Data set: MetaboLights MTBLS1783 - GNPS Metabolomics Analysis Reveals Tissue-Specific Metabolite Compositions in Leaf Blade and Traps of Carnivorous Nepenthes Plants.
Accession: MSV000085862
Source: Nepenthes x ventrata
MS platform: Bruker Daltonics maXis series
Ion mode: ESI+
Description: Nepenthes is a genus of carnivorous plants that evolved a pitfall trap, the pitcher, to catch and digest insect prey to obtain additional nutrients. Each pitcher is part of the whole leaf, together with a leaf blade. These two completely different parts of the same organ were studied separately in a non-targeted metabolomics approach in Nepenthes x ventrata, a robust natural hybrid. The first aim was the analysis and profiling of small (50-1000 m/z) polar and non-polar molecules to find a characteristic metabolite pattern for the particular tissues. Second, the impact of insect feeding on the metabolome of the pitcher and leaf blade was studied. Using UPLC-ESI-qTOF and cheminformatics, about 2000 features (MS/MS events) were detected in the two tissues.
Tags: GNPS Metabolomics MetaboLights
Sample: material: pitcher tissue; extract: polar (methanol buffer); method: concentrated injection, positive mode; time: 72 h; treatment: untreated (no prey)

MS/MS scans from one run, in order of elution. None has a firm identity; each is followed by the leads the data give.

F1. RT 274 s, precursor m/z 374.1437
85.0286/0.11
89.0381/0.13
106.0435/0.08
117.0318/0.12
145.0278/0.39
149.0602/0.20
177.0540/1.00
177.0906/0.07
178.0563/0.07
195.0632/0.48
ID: [M+NH4]+ of C16H20O9; a weak lead is COc1cc(C=CC(=O)O)ccc1OC1OC(CO)C(O)C(O)C1O or something close to it. Likely class: Organooxygen compounds. (p = 0.53).
Peak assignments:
85.0286 C4H5O2+
89.0381 C7H5+
145.0278 C9H5O2+
149.0602 C9H9O2+
177.0540 C10H9O3+
177.0906 C11H13O2+
Candidates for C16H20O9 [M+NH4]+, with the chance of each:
COc1cc(C=CC(=O)O)ccc1OC1OC(CO)C(O)C(O)C1O (0.36)
Feruloyl Hexoside, COc1cc(C=CC(=O)OC2OC(CO)C(O)C(O)C2O)ccc1O (0.12)
other (0.52)

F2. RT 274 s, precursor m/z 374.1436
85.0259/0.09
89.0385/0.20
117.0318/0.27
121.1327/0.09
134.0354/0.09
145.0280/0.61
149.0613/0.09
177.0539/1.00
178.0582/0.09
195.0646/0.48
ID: [M+NH4]+ of C16H20O9; a weak lead is COc1cc(C=CC(=O)O)ccc1OC1OC(CO)C(O)C(O)C1O or something close to it. Likely class: Organooxygen compounds. (p = 0.52).
Peak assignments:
89.0385 C7H5+
145.0280 C9H5O2+
177.0539 C10H9O3+
195.0646 C10H11O4+
Candidates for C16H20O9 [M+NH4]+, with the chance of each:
COc1cc(C=CC(=O)O)ccc1OC1OC(CO)C(O)C(O)C1O (0.35)
Feruloyl Hexoside, COc1cc(C=CC(=O)OC2OC(CO)C(O)C(O)C2O)ccc1O (0.12)
other (0.53)

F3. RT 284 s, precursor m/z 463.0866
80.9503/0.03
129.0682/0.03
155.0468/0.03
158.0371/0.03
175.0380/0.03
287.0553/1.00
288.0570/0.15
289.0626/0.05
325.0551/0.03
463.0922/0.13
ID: Composition C21H19O12+; not identified further. A better scan would help confirm this. (p = 0.93).
Peak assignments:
287.0553 C15H11O6+
Candidates, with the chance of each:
Scutellarein-7-glucuronide, O=C(O)C1OC(Oc2cc3oc(-c4ccc(O)cc4)cc(=O)c3c(O)c2O)C(O)C(O)C1O as [M+H]+ (0.13)
O=C(O)C1OC(Oc2cc3c(O)cc(O)cc3[o+]c2-c2ccc(O)c(O)c2)C(O)C(O)C1O as [M]+ (0.05)
Luteolin 7-glucuronide, O=C(O)C1OC(Oc2cc(O)c3c(=O)cc(-c4ccc(O)c(O)c4)oc3c2)C(O)C(O)C1O as [M+H]+ (0.05)
Luteolin 3'-o-glucuronide, O=C(O)C1OC(Oc2cc(-c3cc(=O)c4c(O)cc(O)cc4o3)ccc2O)C(O)C(O)C1O as [M+H]+ (0.03)
kaempferol 7-O-glucuronide, O=C(O)C1OC(Oc2cc(O)c3c(=O)c(O)c(-c4ccc(O)cc4)oc3c2)C(O)C(O)C1O as [M+H]+ (0.03)
other (0.71)

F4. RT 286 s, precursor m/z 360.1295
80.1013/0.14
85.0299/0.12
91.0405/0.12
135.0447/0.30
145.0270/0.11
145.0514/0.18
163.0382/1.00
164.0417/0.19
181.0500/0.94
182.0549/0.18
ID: [M+NH4]+ of C15H18O9; a weak lead is Caffeic acid 3-glucoside, O=C(O)C=Cc1ccc(O)c(OC2OC(CO)C(O)C(O)C2O)c1 or something close to it. A better scan would help confirm this. (p = 0.54).
Peak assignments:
135.0447 C8H7O2+
163.0382 C9H7O3+
181.0500 C9H9O4+
Candidates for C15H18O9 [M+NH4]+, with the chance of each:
Caffeic acid hexoside, O=C(C=Cc1ccc(O)c(O)c1)OC1OC(CO)C(O)C(O)C1O (0.24)
Glucocaffeic acid, O=C(O)C=Cc1ccc(OC2OC(CO)C(O)C(O)C2O)c(O)c1 (0.14)
Caffeic acid 3-glucoside, O=C(O)C=Cc1ccc(O)c(OC2OC(CO)C(O)C(O)C2O)c1 (0.14)
other (0.48)

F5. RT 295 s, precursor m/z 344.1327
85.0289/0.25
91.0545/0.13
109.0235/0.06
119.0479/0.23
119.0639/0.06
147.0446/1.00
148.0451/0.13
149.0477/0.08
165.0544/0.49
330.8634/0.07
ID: [M+NH4]+ of C15H18O8; a weak lead is Coumaroyl Hexoside, O=C(C=Cc1ccc(O)cc1)OC1OC(CO)C(O)C(O)C1O or something close to it. (p = 0.54).
Peak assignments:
85.0289 C4H5O2+
91.0545 C7H7+
147.0446 C9H7O2+
165.0544 C9H9O3+
Candidates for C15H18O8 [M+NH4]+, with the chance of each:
Coumaroyl Hexoside, O=C(C=Cc1ccc(O)cc1)OC1OC(CO)C(O)C(O)C1O (0.54)
O=C(C=Cc1ccccc1O)OC1OC(CO)C(O)C(O)C1O (0.05)
O=C(C=Cc1ccc(O)cc1)OCC1OC(O)C(O)C(O)C1O (0.04)
O=C(O)C=Cc1ccc(OC2OC(CO)C(O)C(O)C2O)cc1 (0.04)
other (0.33)

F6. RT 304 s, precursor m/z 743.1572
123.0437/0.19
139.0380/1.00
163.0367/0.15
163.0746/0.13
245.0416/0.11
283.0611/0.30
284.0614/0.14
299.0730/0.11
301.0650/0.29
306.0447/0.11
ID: Best ion formula, uncertain: C36H32NaO16+. (p = 0.58).
Peak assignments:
123.0437 C7H7O2+
139.0380 C7H7O3+
163.0367 C7H8NaO3+
163.0746 C10H11O2+
245.0416 C11H10NaO5+
283.0611 C16H11O5+
299.0730 C11H16NaO8+

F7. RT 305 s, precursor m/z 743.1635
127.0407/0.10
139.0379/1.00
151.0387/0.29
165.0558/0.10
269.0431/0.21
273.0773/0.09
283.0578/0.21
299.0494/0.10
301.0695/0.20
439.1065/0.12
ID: Best ion formula, uncertain: C35H35O16S+. A better scan would help confirm this. (p = 0.81).
Peak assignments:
139.0379 C7H7O3+
151.0387 C8H7O3+
273.0773 C12H17O5S+
283.0578 C20H11S+
301.0695 C16H13O6+

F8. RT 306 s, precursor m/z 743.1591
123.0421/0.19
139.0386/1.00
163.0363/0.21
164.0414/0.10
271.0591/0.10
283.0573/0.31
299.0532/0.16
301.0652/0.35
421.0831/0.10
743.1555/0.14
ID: Best ion formula, uncertain: C35H35O16S+. A better scan would help confirm this. (p = 0.80).
Peak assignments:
139.0386 C7H7O3+
271.0591 C15H11O5+
283.0573 C20H11S+
421.0831 C12H21O16+
743.1555 precursor

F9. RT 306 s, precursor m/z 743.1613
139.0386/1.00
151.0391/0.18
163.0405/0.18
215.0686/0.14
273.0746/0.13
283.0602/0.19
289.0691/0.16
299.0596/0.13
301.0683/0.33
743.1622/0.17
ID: Best ion formula, uncertain: C35H35O16S+. A better scan would help confirm this. (p = 0.80).
Peak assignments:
139.0386 C7H7O3+
151.0391 C8H7O3+
273.0746 C15H13O5+
283.0602 C16H11O5+
301.0683 C20H13OS+
743.1622 precursor

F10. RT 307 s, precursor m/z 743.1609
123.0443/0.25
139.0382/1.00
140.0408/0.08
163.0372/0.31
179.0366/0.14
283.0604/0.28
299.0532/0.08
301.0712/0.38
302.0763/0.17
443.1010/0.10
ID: Best ion formula, uncertain: C35H35O16S+. A better scan would help confirm this. (p = 0.80).
Peak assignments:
123.0443 C7H7O2+
139.0382 C7H7O3+
179.0366 C6H11O4S+
283.0604 C16H11O5+
301.0712 C16H13O6+

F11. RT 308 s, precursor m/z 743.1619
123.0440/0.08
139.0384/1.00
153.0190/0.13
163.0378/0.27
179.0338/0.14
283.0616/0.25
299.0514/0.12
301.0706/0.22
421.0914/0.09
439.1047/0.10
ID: Best ion formula, uncertain: C35H35O16S+. A better scan would help confirm this. (p = 0.80).
Peak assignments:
123.0440 C7H7O2+
139.0384 C7H7O3+
163.0378 C9H7O3+
179.0338 C9H7O4+
283.0616 C13H15O5S+
299.0514 C20H11OS+
301.0706 C16H13O6+
421.0914 C23H17O8+
439.1047 C20H23O9S+

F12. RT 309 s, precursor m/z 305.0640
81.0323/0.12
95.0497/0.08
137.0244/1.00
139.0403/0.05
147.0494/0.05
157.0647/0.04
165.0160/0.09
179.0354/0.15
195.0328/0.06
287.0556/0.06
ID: Composition C15H13O7+; not identified further. A better scan would help confirm this.

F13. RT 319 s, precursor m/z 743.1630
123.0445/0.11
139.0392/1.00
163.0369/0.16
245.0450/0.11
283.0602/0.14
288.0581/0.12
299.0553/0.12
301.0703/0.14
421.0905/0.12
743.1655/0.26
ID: Best ion formula, uncertain: C35H35O16S+. A better scan would help confirm this. (p = 0.82).
Peak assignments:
123.0445 C7H7O2+
139.0392 C7H7O3+
245.0450 C13H9O5+
283.0602 C16H11O5+
299.0553 C16H11O6+
301.0703 C16H13O6+
743.1655 precursor

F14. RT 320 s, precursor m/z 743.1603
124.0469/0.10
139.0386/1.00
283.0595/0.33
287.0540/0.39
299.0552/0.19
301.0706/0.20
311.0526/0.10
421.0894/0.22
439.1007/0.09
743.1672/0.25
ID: Best ion formula, uncertain: C35H35O16S+. A better scan would help confirm this. (p = 0.82).
Peak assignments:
139.0386 C7H7O3+
283.0595 C16H11O5+
287.0540 C15H11O6+
299.0552 C16H11O6+
301.0706 C16H13O6+
311.0526 C21H11OS+
743.1672 precursor

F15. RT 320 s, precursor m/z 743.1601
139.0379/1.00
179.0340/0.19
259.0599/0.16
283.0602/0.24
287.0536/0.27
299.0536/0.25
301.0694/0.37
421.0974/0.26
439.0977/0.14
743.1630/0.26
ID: Best ion formula, uncertain: C35H35O16S+. A better scan would help confirm this. (p = 0.82).
Peak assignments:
139.0379 C7H7O3+
179.0340 C9H7O4+
259.0599 C14H11O5+
283.0602 C16H11O5+
421.0974 C16H21O13+
439.0977 C27H19O4S+
743.1630 precursor

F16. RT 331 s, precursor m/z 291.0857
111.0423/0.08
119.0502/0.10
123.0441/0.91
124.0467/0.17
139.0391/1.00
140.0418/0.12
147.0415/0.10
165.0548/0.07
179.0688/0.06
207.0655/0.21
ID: Likely epicatechin, Oc1cc(O)c2c(c1)OC(c1ccc(O)c(O)c1)C(O)C2 (C15H14O6, [M+H]+). Likely class: Flavonoids. (p = 0.80).
Peak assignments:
123.0441 C7H7O2+
139.0391 C7H7O3+
165.0548 C9H9O3+
207.0655 C11H11O4+ (loss of C4H4O2)
Candidates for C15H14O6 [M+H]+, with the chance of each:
epicatechin, Oc1cc(O)c2c(c1)OC(c1ccc(O)c(O)c1)C(O)C2 (0.80)
other (0.20)

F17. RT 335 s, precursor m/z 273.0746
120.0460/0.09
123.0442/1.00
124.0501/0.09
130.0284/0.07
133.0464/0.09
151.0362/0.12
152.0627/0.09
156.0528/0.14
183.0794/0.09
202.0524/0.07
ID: Best ion formula, uncertain: C15H13O5+. (p = 0.82).
Peak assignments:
123.0442 C7H7O2+
183.0794 C13H11O+ (loss of C2H2O4)
Candidates, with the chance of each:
3-Hydroxyphloretin, O=C(CCc1ccc(O)c(O)c1)c1c(O)cc(O)cc1O as [M+H-H2O]+ (0.12)
4-[carboxy-(4-hydroxyphenyl)methyl]benzoic acid, O=C(O)c1ccc(C(C(=O)O)c2ccc(O)cc2)cc1 as [M+H]+ (0.04)
other (0.84)

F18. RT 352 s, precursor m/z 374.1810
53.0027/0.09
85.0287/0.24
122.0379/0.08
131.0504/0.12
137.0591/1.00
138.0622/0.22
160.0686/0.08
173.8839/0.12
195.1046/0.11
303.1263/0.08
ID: [M+NH4]+ of C17H24O8; a weak lead is Zingerone I(2)-glucopyranoside, COc1cc(CCC(C)=O)ccc1OC1OC(CO)C(O)C(O)C1O or something close to it. Likely class: Organooxygen compounds. A better scan would help confirm this. (p = 0.60).
Peak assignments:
53.0027 C3HO+
85.0287 C4H5O2+
137.0591 C8H9O2+
195.1046 C14H13N+•
Candidates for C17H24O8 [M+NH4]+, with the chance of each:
Zingerone I(2)-glucopyranoside, COc1cc(CCC(C)=O)ccc1OC1OC(CO)C(O)C(O)C1O (0.60)
other (0.40)

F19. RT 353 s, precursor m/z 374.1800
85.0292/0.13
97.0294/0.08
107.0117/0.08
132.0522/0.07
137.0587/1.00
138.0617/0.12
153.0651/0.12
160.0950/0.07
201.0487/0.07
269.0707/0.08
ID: Best ion formula, uncertain: C17H28NO8+. (p = 0.61).
Peak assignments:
85.0292 C4H5O2+
137.0587 C8H9O2+
Candidates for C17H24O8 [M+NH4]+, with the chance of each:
Zingerone I(2)-glucopyranoside, COc1cc(CCC(C)=O)ccc1OC1OC(CO)C(O)C(O)C1O (0.16)
other (0.84)

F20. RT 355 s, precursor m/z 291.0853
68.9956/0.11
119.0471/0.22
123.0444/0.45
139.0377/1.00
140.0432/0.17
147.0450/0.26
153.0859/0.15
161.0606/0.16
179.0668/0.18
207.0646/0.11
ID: [M+H]+ of C15H14O6; best candidate, uncertain: epicatechin, Oc1cc(O)c2c(c1)OC(c1ccc(O)c(O)c1)C(O)C2.

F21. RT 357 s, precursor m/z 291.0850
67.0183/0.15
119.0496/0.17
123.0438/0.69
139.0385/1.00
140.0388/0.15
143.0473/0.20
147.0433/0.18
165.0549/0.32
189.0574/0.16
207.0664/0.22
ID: [M+H]+ of C15H14O6; best candidate, uncertain: epicatechin, Oc1cc(O)c2c(c1)OC(c1ccc(O)c(O)c1)C(O)C2. A better scan would help confirm this. (p = 0.54).
Peak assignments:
67.0183 C4H3O+
119.0496 C8H7O+
123.0438 C7H7O2+
139.0385 C7H7O3+
147.0433 C9H7O2+
165.0549 C9H9O3+
Candidates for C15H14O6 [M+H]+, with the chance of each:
epicatechin, Oc1cc(O)c2c(c1)OC(c1ccc(O)c(O)c1)C(O)C2 (0.54)
2-(2,3-dihydroxyphenyl)-3,4-dihydro-2H-chromene-3,5,7-triol, Oc1cc(O)c2c(c1)OC(c1cccc(O)c1O)C(O)C2 (0.03)
other (0.43)

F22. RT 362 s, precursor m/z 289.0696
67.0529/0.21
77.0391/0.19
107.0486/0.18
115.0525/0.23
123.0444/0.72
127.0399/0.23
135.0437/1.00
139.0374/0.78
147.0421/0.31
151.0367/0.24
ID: Composition C15H13O6+; not identified further. A better scan would help confirm this.

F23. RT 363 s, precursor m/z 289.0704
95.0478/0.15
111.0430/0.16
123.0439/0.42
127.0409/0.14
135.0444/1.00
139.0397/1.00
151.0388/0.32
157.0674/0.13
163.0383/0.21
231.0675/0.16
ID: Likely formula C15H12O6 ([M+H]+, ion C15H13O6+). A better scan would help confirm this. (p = 0.90).
Peak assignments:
111.0430 C6H7O2+
123.0439 C7H7O2+
135.0444 C8H7O2+
139.0397 C7H7O3+
151.0388 C8H7O3+
163.0383 C9H7O3+
Candidates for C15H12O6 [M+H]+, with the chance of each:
O=C1Cc2c(O)cc(O)cc2OC1c1ccc(O)c(O)c1 (0.12)
2-(3,4-dihydroxyphenyl)-4H-chromene-4,5,7-triol, Oc1cc(O)c2c(c1)OC(c1ccc(O)c(O)c1)=CC2O (0.05)
4-(5,7-dihydroxy-2H-chromen-3-yl)benzene-1,2,3-triol, Oc1cc(O)c2c(c1)OCC(c1ccc(O)c(O)c1O)=C2 (0.03)
other (0.80)

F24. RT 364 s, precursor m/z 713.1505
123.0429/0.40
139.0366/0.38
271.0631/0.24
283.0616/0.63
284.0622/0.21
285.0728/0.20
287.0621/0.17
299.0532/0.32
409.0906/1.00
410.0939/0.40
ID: Likely formula C37H28O15 ([M+H]+, ion C37H29O15+).

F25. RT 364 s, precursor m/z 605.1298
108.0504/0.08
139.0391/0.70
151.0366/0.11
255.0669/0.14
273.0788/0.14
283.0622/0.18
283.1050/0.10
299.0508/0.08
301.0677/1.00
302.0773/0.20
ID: Best ion formula, uncertain: C31H25O13+. A better scan would help confirm this.

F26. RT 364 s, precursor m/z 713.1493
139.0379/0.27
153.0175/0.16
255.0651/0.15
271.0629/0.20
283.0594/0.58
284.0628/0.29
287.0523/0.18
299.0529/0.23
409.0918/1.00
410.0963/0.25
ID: Likely formula C37H28O15 ([M+H]+, ion C37H29O15+). (p = 0.87).
Peak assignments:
139.0379 C7H7O3+
153.0175 C7H5O4+
255.0651 C15H11O4+
283.0594 C16H11O5+
409.0918 C22H17O8+

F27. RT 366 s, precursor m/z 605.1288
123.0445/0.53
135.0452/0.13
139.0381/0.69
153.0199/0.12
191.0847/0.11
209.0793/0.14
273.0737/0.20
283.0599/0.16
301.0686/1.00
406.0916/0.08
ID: Likely formula C31H24O13 ([M+H]+, ion C31H25O13+). (p = 0.77).
Peak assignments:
123.0445 C7H7O2+
139.0381 C7H7O3+
191.0847 C15H11+
283.0599 C16H11O5+
301.0686 C16H13O6+

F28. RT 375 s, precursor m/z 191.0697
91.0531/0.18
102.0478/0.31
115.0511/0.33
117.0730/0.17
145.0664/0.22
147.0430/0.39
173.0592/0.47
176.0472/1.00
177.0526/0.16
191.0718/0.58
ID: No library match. Ranked ion formulas (unconfirmed): C11H11O3+ (37% of fragment height). If C11H11O3+: main product ions: 173.0592 C11H9O2+, 147.0430 C9H7O2+. Losses from the precursor: H2O to 173.0592.

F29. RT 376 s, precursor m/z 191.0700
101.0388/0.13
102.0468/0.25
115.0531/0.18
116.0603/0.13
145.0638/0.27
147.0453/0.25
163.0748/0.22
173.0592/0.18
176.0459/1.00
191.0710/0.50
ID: Composition C11H11O3+; not identified further. A better scan would help confirm this. (p = 0.95).
Peak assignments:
101.0388 C8H5+ (loss of C3H6O3)
102.0468 C8H6+•
115.0531 C9H7+ (loss of C2H4O3)
145.0638 C10H9O+ (loss of CH2O2)
163.0748 C10H11O2+ (loss of CO)
173.0592 C11H9O2+ (loss of H2O)
176.0459 C10H8O3+•
191.0710 precursor

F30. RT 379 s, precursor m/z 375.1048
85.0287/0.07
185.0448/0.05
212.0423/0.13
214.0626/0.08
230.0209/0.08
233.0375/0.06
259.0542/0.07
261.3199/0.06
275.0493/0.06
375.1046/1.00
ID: Composition C17H20NaO8+; not identified further. Another ion of the same compound would help confirm this.

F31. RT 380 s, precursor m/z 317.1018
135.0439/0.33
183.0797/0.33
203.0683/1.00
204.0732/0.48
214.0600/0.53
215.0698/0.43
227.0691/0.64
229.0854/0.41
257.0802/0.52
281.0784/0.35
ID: Best ion formula, uncertain: C17H17O6+. (p = 0.81).
Peak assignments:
135.0439 C8H7O2+
183.0797 C13H11O+
215.0698 C13H11O3+
227.0691 C14H11O3+ (loss of C3H6O3)
229.0854 C14H13O3+ (loss of C3H4O3)
257.0802 C15H13O4+ (loss of C2H4O2)

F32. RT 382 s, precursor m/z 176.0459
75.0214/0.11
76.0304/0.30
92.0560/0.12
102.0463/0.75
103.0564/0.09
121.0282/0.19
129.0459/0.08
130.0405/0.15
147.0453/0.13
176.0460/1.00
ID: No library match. Ranked ion formulas (unconfirmed): C6H11NO3P+ (44% of fragment height). Losses from the precursor: CH2O2 to 130.0405, C2H2O3 to 102.0463.

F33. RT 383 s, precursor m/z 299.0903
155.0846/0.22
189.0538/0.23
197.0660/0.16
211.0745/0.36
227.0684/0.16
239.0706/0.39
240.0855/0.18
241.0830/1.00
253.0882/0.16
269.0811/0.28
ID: Composition C17H15O5+; not identified further.

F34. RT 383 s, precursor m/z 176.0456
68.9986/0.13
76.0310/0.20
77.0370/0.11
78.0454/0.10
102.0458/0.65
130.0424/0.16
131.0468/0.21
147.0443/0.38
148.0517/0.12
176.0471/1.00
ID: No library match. No confident formula. Losses from the precursor: CO to 148.0517, C2H2O3 to 102.0458.
